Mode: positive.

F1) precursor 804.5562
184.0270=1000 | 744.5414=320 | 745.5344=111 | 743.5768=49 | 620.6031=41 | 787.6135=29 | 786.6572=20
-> Tentative composition C46H79NO8P+. A better scan would help confirm this. Retention 1024 s.

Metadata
MS platform: LTQ Velos ETD
Study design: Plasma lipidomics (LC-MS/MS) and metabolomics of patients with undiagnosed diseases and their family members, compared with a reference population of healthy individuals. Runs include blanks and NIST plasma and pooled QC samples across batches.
Method: LC-MS/MS lipidomics, positive mode
Run type: pooled QC
Title: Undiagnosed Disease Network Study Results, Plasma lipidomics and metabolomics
